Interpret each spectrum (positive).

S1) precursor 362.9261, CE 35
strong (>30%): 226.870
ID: Reads as inorganic or metal-containing ion. A better scan would help confirm this. Confidence 0.78.

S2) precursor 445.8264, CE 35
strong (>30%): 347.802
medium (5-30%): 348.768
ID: Reads as inorganic or metal-containing ion. A better scan would help confirm this. Confidence 0.78.

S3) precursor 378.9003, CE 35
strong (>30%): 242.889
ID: Reads as inorganic or metal-containing ion. A better scan would help confirm this. Confidence 0.78.

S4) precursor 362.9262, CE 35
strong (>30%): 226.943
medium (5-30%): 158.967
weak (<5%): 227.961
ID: Reads as inorganic or metal-containing ion. Confidence 0.65.

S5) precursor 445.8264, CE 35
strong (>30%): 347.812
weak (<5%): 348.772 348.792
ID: Reads as inorganic or metal-containing ion. A better scan would help confirm this. Confidence 0.78.

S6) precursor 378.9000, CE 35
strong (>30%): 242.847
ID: Reads as inorganic or metal-containing ion. A better scan would help confirm this. Confidence 0.78.

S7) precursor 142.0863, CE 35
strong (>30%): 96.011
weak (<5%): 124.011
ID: Tentative composition C7H12NO2+. Some main peaks are unassigned, so the spectrum may be mixed.

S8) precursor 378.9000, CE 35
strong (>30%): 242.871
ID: Reads as inorganic or metal-containing ion. A better scan would help confirm this. Confidence 0.78.
